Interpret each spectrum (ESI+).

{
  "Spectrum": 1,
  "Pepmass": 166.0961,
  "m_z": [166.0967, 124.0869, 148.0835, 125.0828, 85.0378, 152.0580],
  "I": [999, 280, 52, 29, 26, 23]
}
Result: Formula candidates: C8H12N3O+ (56% of fragment height). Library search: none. It comes off at 9.2 min.

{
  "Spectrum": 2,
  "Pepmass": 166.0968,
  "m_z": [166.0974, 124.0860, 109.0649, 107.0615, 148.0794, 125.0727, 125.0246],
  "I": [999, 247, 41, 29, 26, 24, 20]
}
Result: Likely formula C8H11N3O ([M+H]+, ion C8H12N3O+). Estimated probability 0.73. It comes off at 8.9 min.
Annotated peaks: 107.0615 C6H7N2+ (loss of C2H5NO) | 109.0649 C7H9O+ (loss of CH3N3) | 124.0860 C6H10N3+ (loss of C2H2O) | 166.0974 precursor
Ranked candidates for C8H11N3O [M+H]+: CC(=O)Nc1ccc(C)c(N)n1 (in silico) (0.07) | CC(=O)Nc1cc(C)cc(N)n1 (in silico) (0.04) | CC(=O)Nc1nc(N)ccc1C (in silico) (0.03) | not listed (0.86)

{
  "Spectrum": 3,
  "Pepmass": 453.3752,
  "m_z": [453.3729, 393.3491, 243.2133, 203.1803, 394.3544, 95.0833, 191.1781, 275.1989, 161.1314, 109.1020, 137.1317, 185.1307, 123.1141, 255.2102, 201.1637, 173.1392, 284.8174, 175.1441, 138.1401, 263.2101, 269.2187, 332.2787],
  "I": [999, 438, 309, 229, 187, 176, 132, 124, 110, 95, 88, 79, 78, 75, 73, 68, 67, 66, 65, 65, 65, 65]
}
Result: Ion formula C31H49O2+; adduct and structure open. This scan alone may not settle the call. It comes off at 8.8 min.

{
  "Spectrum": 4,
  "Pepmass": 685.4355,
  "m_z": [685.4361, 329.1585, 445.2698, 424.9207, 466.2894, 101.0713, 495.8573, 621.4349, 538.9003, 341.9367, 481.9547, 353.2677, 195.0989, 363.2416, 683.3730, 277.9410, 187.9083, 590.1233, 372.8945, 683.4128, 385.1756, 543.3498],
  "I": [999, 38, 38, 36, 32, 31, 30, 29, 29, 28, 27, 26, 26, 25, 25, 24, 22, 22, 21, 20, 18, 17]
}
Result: Ion formula C42H63NaO4P+; adduct and structure open. Another ion of the same compound would help confirm this. It comes off at 9.8 min.

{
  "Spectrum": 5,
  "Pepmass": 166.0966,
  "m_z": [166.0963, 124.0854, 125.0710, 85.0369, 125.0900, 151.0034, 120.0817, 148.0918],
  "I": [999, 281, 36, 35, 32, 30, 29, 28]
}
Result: Ion formula probably C8H12N3O+. This scan alone may not settle the call. It comes off at 8.8 min.

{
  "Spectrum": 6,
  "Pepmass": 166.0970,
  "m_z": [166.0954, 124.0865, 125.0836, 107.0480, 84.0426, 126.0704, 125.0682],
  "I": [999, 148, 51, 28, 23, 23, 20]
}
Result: Precursor loses C2H2O to 124.0865. Formula candidates: C8H12N3O+ (64% of fragment height). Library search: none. It comes off at 9.3 min.

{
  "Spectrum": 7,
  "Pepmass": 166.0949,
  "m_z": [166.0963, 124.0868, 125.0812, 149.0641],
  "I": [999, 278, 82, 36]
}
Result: Likely formula C6H13N3O ([M+Na]+, ion C6H13N3NaO+). This scan alone may not settle the call. Estimated probability 0.74. It comes off at 9.2 min.
Annotated peaks: 124.0868 C6H10N3+ (loss of H3NaO) | 166.0963 precursor

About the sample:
Source: Homo sapiens
Mass spectrometer: maXis
Preparation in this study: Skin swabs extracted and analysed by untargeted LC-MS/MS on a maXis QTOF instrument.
Sample metadata: clinical group: psoriasis; material: skin swab
Study: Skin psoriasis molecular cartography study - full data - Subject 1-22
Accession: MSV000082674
